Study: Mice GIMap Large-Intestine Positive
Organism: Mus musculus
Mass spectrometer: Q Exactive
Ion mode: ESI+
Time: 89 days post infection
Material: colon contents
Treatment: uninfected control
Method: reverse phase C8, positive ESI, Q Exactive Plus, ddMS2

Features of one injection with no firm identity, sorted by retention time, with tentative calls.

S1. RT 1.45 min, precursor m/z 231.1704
86.0964 ... 100% <C5H12N+> / 72.0809 ... 79% <C4H10N+> / 231.1705 ... 11% <C11H23N2O3+ precursor> / 69.0700 ... 9% <C5H9+> / 55.0546 ... 8% <C4H7+> / 84.0808 ... 6% <C5H10N+> / 132.1020 ... 5% <C6H14NO2+ loss of C5H9NO> / 185.1650 ... 3%
ID: [M+H]+ of C11H22N2O3; a weak lead is ValylIsoleucine, CCC(C)C(NC(=O)C(N)C(C)C)C(=O)O or something close to it. Confidence 0.55.

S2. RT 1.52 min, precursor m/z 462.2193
86.0965 ... 100% <C5H12N+> / 72.0809 ... 52% <C4H10N+> / 84.0809 ... 48% <C5H10N+> / 84.0444 ... 41% <C4H6NO+> / 70.0654 ... 38% <C4H8N+> / 74.0601 ... 35% <C3H8NO+> / 87.0553 ... 21% <C3H7N2O+> / 246.1440 ... 13% <C10H20N3O4+> / 101.0714 ... 12% <C4H9N2O+> / 88.0394 ... 11% <C3H6NO2+> / 129.1030 ... 10% <C6H13N2O+> / 130.0862 ... 9% <C6H12NO2+> / 56.0499 ... 9% <C3H6N+> / 331.1255 ... 9% <C12H19N4O7+> / 129.0659 ... 9% <C5H9N2O2+> / 132.1030 ... 8% <C6H14NO2+> / 110.0711 ... 8% <C5H8N3+> / 126.0548 ... 7% <C6H8NO2+>
ID: Ion C18H32N5O9+, likely [M+H]+ of C18H31N5O9; structure open. Class: Polypeptides. Confidence 0.89.

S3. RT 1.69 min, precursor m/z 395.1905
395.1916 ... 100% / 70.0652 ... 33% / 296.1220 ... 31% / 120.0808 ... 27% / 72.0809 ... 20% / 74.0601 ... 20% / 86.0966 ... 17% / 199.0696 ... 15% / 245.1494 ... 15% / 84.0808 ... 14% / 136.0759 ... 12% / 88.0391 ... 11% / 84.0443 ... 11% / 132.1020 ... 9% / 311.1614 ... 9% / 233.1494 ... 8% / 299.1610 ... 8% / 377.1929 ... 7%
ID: Low-mass fragments fit 136.0759 C8H10NO+, 132.1020 C6H14NO2+, 120.0808 C8H10N+, 88.0391 C3H6NO2+, 86.0966 C5H12N+, 84.0808 C5H10N+, 84.0443 C4H6NO+, 74.0601 C3H8NO+, 72.0809 C4H10N+, 70.0652 C4H8N+.

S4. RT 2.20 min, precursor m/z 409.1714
120.0808 ... 100% <C8H10N+> / 84.0445 ... 73% <C4H6NO+> / 70.0652 ... 55% <C4H8N+> / 166.0867 ... 36% <C9H12NO2+> / 72.0809 ... 28% <C4H10N+> / 244.0934 ... 24% <C9H14N3O5+> / 84.0808 ... 24% <C5H10N+> / 83.0604 ... 22% <C4H7N2+> / 181.0610 ... 16% <C8H9N2O3+> / 86.0965 ... 16% <C5H12N+> / 88.0395 ... 15% <C3H6NO2+> / 102.0552 ... 14% <C4H8NO2+> / 166.0727 ... 14% / 391.1600 ... 13% / 136.0760 ... 12% <C8H10NO+> / 226.0827 ... 10% <C9H12N3O4+> / 110.0715 ... 10% <C5H8N3+> / 101.0712 ... 10% <C4H9N2O+>
ID: [M+H]+ of C18H24N4O7; a weak lead is Gln-Asp-Phe, NC(=O)CCC(N)C(=O)NC(CC(=O)O)C(=O)NC(Cc1ccccc1)C(=O)O or something close to it. Class: Polypeptides. Confidence 0.69.
Candidates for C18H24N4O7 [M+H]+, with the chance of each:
Gln-Asp-Phe, NC(=O)CCC(N)C(=O)NC(CC(=O)O)C(=O)NC(Cc1ccccc1)C(=O)O: 0.69
none of these: 0.31

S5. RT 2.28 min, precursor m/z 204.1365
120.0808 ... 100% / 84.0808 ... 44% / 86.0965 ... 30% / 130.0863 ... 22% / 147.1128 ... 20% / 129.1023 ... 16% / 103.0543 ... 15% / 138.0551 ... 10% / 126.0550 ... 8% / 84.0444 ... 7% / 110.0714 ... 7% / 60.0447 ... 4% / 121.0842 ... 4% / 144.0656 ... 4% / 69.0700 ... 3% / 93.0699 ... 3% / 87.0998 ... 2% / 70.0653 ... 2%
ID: Low-mass fragments fit 120.0808 C8H10N+, 103.0543 C8H7+, 86.0965 C5H12N+, 84.0808 C5H10N+, 84.0444 C4H6NO+.

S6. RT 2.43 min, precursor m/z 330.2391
72.0809 ... 100% <C4H10N+> / 171.1493 ... 36% <C9H19N2O+> / 199.1443 ... 24% <C10H19N2O2+> / 86.0965 ... 14% <C5H12N+> / 55.0546 ... 7% <C4H7+> / 70.0653 ... 6% <C4H8N+> / 185.1651 ... 5% <C10H21N2O+> / 231.1704 ... 4% <C11H23N2O3+ loss of C5H9NO> / 213.1599 ... 3% / 132.1021 ... 2%
ID: Ion C16H32N3O4+, likely [M+H]+ of C16H31N3O4; structure open. Confidence 0.99.
Candidates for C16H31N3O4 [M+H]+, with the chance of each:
Val-Val-Leu, CC(C)CC(NC(=O)C(NC(=O)C(N)C(C)C)C(C)C)C(=O)O: 0.29
Val-Val-Ile, CCC(C)C(NC(=O)C(NC(=O)C(N)C(C)C)C(C)C)C(=O)O: 0.18
none of these: 0.53

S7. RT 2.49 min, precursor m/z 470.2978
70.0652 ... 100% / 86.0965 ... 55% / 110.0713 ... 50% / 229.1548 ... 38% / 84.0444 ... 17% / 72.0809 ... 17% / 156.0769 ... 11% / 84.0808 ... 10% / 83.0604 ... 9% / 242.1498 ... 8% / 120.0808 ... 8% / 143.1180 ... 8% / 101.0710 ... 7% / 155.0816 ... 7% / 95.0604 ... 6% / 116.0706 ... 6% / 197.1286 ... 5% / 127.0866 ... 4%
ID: Candidate ion formulas, none certain: C22H40N5O6+ 0.13. Low-mass fragments fit 156.0769 C6H10N3O2+, 155.0816 C7H11N2O2+, 143.1180 C7H15N2O+, 120.0808 C8H10N+, 116.0706 C5H10NO2+, 110.0713 C5H8N3+, 101.0710 C4H9N2O+, 95.0604 C5H7N2+, 86.0965 C5H12N+, 84.0808 C5H10N+, 84.0444 C4H6NO+, 83.0604 C4H7N2+, 72.0809 C4H10N+, 70.0652 C4H8N+.

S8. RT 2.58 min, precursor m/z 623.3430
466.2338 ... 100% <C26H32N3O5+> / 299.1392 ... 68% <C17H19N2O3+> / 591.3178 ... 58% <C33H43N4O6+ loss of CH4O> / 373.1758 ... 30% <C20H25N2O5+> / 343.1653 ... 23% <C19H23N2O4+> / 180.1021 ... 18% <C10H14NO2+> / 348.2069 ... 15% <C22H26N3O+> / 271.1441 ... 14% <C16H19N2O2+> / 467.2411 ... 13% <C26H33N3O5+•> / 344.1732 ... 13% <C19H24N2O4+•> / 211.1231 ... 12% <C14H15N2+> / 499.2695 ... 12% <C29H39O7+> / 301.1548 ... 11% <C17H21N2O3+> / 285.1595 ... 10% <C17H21N2O2+> / 136.0758 ... 9% <C8H10NO+> / 394.2128 ... 9% <C23H28N3O3+> / 335.1997 ... 8% / 70.0653 ... 8% <C4H8N+>
ID: Ion C34H47N4O7+, likely [M+H]+ of C34H46N4O7; structure open. Class: Tetrapyrroles and derivatives. Confidence 0.75.

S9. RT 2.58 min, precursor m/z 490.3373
85.0285 ... 100% <C4H5O2+> / 490.3379 ... 96% <C25H48NO8+ precursor> / 86.0965 ... 29% <C5H12N+> / 70.0652 ... 24% <C4H8N+> / 410.2539 ... 21% <C22H36NO6+ loss of C3H12O2> / 60.0811 ... 19% <C3H10N+> / 120.0808 ... 18% <C8H10N+> / 81.0699 ... 15% <C6H9+> / 67.0544 ... 14% <C5H7+> / 95.0856 ... 12% <C7H11+> / 123.0441 ... 12% <C7H7O2+> / 109.1013 ... 9% <C8H13+> / 93.0699 ... 9% <C7H9+> / 79.0544 ... 7% <C6H7+> / 69.0700 ... 7% <C5H9+> / 262.1634 ... 7% / 121.1012 ... 6% <C9H13+> / 144.1020 ... 6% <C7H14NO2+>
ID: A weak lead: CAR 18:1;O4, C25H47NO8, [M+H]+. Confidence 0.86.

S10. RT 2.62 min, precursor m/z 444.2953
444.2962 ... 100% <C23H42NO7+ precursor> / 85.0284 ... 39% <C4H5O2+> / 71.0856 ... 14% <C5H11+> / 177.0547 ... 14% <C10H9O3+> / 95.0855 ... 13% <C7H11+> / 60.0811 ... 13% <C3H10N+> / 86.0964 ... 11% <C5H12N+> / 178.0581 ... 11% / 67.0544 ... 10% <C5H7+> / 109.0649 ... 10% <C7H9O+> / 81.0699 ... 9% <C6H9+> / 79.0543 ... 9% <C6H7+> / 145.0285 ... 8% <C9H5O2+> / 93.0700 ... 8% <C7H9+> / 99.0805 ... 7% <C6H11O+> / 72.0809 ... 7% <C4H10N+> / 70.0653 ... 6% <C4H8N+> / 91.0543 ... 6% <C7H7+>
ID: Ion C23H42NO7+, likely [M+H]+ of C23H41NO7; structure open. Class: Fatty Acyls. Confidence 0.79.

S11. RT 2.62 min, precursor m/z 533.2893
533.2892 ... 100% <C25H45N2O8S+ precursor> / 85.0285 ... 80% <C4H5O2+> / 126.0220 ... 45% <C2H8NO3S+> / 60.0811 ... 21% <C3H10N+> / 408.2744 ... 16% <C23H38NO5+> / 81.0700 ... 15% <C6H9+> / 91.0543 ... 15% <C7H7+> / 67.0544 ... 14% <C5H7+> / 144.1020 ... 13% <C7H14NO2+> / 95.0856 ... 12% <C7H11+> / 93.0699 ... 12% <C7H9+> / 79.0543 ... 11% <C6H7+> / 119.0857 ... 9% <C9H11+> / 70.0652 ... 9% <C4H8N+> / 86.0965 ... 9% <C5H12N+> / 131.0856 ... 9% <C10H11+> / 145.1012 ... 9% <C11H13+> / 105.0700 ... 9% <C8H9+>
ID: Best ion formula, uncertain: C25H45N2O8S+. Confidence 0.68.
Candidates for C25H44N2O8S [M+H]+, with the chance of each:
C[N+](C)(C)CC(CC(=O)[O-])OC(=O)CCCCC=CCC=CCCCCCC(=O)NCCS(=O)(=O)O (in silico): 0.15
none of these: 0.85

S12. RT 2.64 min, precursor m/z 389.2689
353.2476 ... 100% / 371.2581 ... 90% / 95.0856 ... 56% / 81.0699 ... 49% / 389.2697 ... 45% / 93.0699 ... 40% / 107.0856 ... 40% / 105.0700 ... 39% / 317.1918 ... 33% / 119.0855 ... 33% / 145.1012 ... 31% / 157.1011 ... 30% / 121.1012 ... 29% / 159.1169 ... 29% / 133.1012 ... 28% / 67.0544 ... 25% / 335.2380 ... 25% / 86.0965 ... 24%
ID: Mass differences fit H2O to 371.2581, 2 H2O to 353.2476, 3 H2O to 335.2380. Low-mass fragments fit 159.1169 C12H15+, 157.1011 C12H13+, 145.1012 C11H13+, 133.1012 C10H13+, 121.1012 C9H13+, 119.0855 C9H11+, 107.0856 C8H11+, 105.0700 C8H9+, 95.0856 C7H11+, 93.0699 C7H9+, 86.0965 C5H12N+, 81.0699 C6H9+, 67.0544 C5H7+.

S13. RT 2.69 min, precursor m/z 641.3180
180.1019 ... 100% <C10H14NO2+> / 112.0393 ... 57% <C5H6NO2+> / 166.0863 ... 52% <C9H12NO2+> / 148.0757 ... 50% <C9H10NO+> / 150.0914 ... 49% <C9H12NO+> / 124.0758 ... 42% <C7H10NO+> / 108.0808 ... 42% <C7H10N+> / 303.1703 ... 42% <C17H23N2O3+> / 305.1136 ... 30% <C15H17N2O5+> / 162.0913 ... 30% <C10H12NO+> / 430.1972 ... 30% <C22H28N3O6+> / 308.1130 ... 27% <C15H18NO6+> / 432.2129 ... 27% <C22H30N3O6+> / 301.1546 ... 23% <C17H21N2O3+> / 216.1020 ... 21% <C13H14NO2+> / 273.1597 ... 21% <C16H21N2O2+> / 398.2077 ... 20% <C22H28N3O4+> / 84.0444 ... 20% <C4H6NO+>
ID: Best ion formula, uncertain: C33H45N4O9+. This ion alone may not settle the call. Confidence 0.78.

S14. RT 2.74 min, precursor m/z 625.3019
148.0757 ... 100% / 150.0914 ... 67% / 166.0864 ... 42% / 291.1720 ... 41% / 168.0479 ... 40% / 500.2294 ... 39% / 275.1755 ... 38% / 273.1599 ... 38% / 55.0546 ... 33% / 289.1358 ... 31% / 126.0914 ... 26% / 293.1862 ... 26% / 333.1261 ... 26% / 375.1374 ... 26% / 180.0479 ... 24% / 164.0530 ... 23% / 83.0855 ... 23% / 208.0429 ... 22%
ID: Low-mass fragments fit 166.0864 C9H12NO2+, 150.0914 C9H12NO+, 126.0914 C7H12NO+, 83.0855 C6H11+, 55.0546 C4H7+.

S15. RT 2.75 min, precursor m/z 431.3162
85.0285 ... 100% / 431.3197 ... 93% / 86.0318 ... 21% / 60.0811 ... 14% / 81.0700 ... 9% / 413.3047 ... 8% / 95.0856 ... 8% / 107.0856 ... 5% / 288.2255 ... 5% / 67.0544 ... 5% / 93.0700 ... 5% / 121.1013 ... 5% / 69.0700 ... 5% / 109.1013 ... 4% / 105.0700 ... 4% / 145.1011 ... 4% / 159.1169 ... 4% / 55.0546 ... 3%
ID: Low-mass fragments fit 107.0856 C8H11+, 95.0856 C7H11+, 85.0285 C4H5O2+, 81.0700 C6H9+, 60.0811 C3H10N+.

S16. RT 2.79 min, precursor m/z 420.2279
295.1443 ... 100% <C18H19N2O2+> / 166.0864 ... 46% <C9H12NO2+> / 130.0653 ... 44% <C9H8N+> / 291.1706 ... 13% <C16H23N2O3+> / 180.1020 ... 10% <C10H14NO2+> / 280.1208 ... 9% / 235.1233 ... 8% <C16H15N2+> / 303.1705 ... 6% <C17H23N2O3+> / 106.0652 ... 4% / 164.0709 ... 4% / 221.1077 ... 3% / 222.1154 ... 3% / 136.0758 ... 3% / 277.1339 ... 3% / 236.1311 ... 3% / 124.0758 ... 3% / 120.0809 ... 3% / 249.1389 ... 3%
ID: Best ion formula, uncertain: C25H30N3O3+. Confidence 0.61.

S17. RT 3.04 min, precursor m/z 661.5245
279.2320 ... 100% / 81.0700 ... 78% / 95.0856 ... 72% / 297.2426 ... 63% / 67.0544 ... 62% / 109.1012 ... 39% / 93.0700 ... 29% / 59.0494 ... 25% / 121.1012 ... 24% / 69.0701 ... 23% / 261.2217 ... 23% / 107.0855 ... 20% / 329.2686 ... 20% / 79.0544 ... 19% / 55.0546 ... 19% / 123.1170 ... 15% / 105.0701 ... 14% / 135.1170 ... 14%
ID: Candidate ion formulas, none certain: C37H73O9+ 0.86. The first would be C37H72O9 as [M+H]+. Under C37H73O9+: assigned ions: 329.2686 C19H37O4+, 297.2426 C18H33O3+, 279.2320 C18H31O2+, 261.2217 C18H29O+, 135.1170 C10H15+, 123.1170 C9H15+, 121.1012 C9H13+, 109.1012 C8H13+, 107.0855 C8H11+, 105.0701 C8H9+, 95.0856 C7H11+, 93.0700 C7H9+, 81.0700 C6H9+, 79.0544 C6H7+, 69.0701 C5H9+, 67.0544 C5H7+, 59.0494 C3H7O+, 55.0546 C4H7+.

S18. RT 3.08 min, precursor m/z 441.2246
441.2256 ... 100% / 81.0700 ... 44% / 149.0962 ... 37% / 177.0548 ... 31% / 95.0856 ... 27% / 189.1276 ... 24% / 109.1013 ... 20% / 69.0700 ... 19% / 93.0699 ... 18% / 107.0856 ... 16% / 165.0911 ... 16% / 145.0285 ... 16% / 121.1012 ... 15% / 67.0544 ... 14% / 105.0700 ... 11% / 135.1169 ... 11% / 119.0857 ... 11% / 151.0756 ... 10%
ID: Low-mass fragments fit 165.0911 C10H13O2+, 151.0756 C9H11O2+, 149.0962 C10H13O+, 135.1169 C10H15+, 121.1012 C9H13+, 119.0857 C9H11+, 109.1013 C8H13+, 107.0856 C8H11+, 105.0700 C8H9+, 95.0856 C7H11+, 93.0699 C7H9+, 81.0700 C6H9+, 69.0700 C5H9+, 67.0544 C5H7+.

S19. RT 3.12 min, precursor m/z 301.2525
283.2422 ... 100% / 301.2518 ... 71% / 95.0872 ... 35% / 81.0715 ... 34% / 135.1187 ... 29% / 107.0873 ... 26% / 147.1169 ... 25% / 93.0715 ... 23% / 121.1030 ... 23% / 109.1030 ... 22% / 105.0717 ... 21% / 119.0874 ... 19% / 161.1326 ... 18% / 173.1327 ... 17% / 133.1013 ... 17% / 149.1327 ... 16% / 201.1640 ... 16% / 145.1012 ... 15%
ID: Composition C21H33O+; not identified further. A better scan would help confirm this.

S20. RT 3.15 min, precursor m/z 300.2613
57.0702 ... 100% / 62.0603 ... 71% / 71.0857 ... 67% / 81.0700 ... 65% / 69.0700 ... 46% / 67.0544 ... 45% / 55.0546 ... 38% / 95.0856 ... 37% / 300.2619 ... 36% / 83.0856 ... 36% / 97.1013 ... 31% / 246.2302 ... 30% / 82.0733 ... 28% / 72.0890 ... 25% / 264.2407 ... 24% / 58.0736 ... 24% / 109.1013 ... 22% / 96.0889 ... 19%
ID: Mass differences fit 2 H2O to 264.2407, 3 H2O to 246.2302. Low-mass fragments fit 97.1013 C7H13+, 95.0856 C7H11+, 83.0856 C6H11+, 81.0700 C6H9+, 71.0857 C5H11+, 69.0700 C5H9+, 67.0544 C5H7+, 62.0603 C2H8NO+, 57.0702 C4H9+, 55.0546 C4H7+.

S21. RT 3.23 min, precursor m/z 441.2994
151.0754 ... 100% <C9H11O2+> / 95.0855 ... 47% <C7H11+> / 177.0547 ... 42% <C10H9O3+> / 191.1067 ... 35% <C12H15O2+> / 81.0699 ... 29% <C6H9+> / 107.0856 ... 25% <C8H11+> / 109.1013 ... 23% <C8H13+> / 93.0700 ... 21% <C7H9+> / 145.0285 ... 21% <C9H5O2+> / 121.1012 ... 19% <C9H13+> / 119.0856 ... 17% <C9H11+> / 205.1224 ... 17% <C13H17O2+> / 149.0961 ... 17% <C10H13O+> / 105.0700 ... 17% <C8H9+> / 265.1549 ... 14% / 67.0544 ... 14% <C5H7+> / 135.1169 ... 13% <C10H15+> / 161.1325 ... 13% <C12H17+>
ID: Best ion formula, uncertain: C28H41O4+. Confidence 0.69.
Candidates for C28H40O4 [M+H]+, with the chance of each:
13'-carboxy-gamma-tocotrienol, CC(=CCCC(C)=CCCC1(C)CCc2cc(O)c(C)c(C)c2O1)CCC=C(C)C(=O)O: 0.33
CC(=CCCC1(C)CCc2cc(O)cc(C)c2O1)CCC=C(C)CC(C)C=C(C)C(=O)O: 0.05
CC(=CCCC(C)=CCCC1(C)CCc2c(C)c(O)cc(C)c2O1)CCC=C(C)C(=O)O: 0.03
none of these: 0.59

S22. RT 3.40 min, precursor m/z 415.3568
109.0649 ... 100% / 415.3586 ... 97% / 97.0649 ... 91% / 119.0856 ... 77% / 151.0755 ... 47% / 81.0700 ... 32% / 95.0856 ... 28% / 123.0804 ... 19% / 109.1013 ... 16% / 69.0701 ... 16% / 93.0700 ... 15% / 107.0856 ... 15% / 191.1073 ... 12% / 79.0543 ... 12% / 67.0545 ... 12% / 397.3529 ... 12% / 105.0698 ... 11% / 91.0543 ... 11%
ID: Low-mass fragments fit 151.0755 C9H11O2+, 123.0804 C8H11O+, 119.0856 C9H11+, 109.1013 C8H13+, 109.0649 C7H9O+, 107.0856 C8H11+, 105.0698 C8H9+, 97.0649 C6H9O+, 95.0856 C7H11+, 93.0700 C7H9+, 91.0543 C7H7+, 81.0700 C6H9+, 79.0543 C6H7+, 69.0701 C5H9+, 67.0545 C5H7+.

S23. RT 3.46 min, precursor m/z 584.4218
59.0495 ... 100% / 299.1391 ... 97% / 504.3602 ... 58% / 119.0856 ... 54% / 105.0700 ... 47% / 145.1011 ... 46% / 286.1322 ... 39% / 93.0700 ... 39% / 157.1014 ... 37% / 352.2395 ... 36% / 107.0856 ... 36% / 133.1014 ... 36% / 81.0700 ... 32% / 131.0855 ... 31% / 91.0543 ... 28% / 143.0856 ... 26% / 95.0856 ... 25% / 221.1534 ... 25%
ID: Low-mass fragments fit 157.1014 C12H13+, 145.1011 C11H13+, 143.0856 C11H11+, 133.1014 C10H13+, 131.0855 C10H11+, 119.0856 C9H11+, 107.0856 C8H11+, 105.0700 C8H9+, 95.0856 C7H11+, 93.0700 C7H9+, 91.0543 C7H7+, 81.0700 C6H9+, 59.0495 C3H7O+.

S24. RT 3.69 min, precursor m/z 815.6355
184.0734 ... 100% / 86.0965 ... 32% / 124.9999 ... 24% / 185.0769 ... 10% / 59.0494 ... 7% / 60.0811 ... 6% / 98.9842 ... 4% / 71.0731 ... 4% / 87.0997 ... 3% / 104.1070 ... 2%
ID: A weak lead: PC 38:2, C46H88NO8P, [M+H]+. What was isolated is the M+1 isotope of that ion. Confidence 0.59.

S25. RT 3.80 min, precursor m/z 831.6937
184.0735 ... 100% <C5H15NO4P+> / 86.0965 ... 32% <C5H12N+> / 124.9999 ... 23% <C2H6O4P+> / 59.0495 ... 18% <C3H7O+> / 60.0811 ... 6% <C3H10N+> / 71.0730 ... 4% / 98.9842 ... 3% / 117.0911 ... 3% / 87.0441 ... 3% / 104.1069 ... 2% / 115.0754 ... 2% / 175.1330 ... 2%
ID: Best ion formula, uncertain: C47H96N2O7P+. This ion alone may not settle the call. Confidence 0.81.
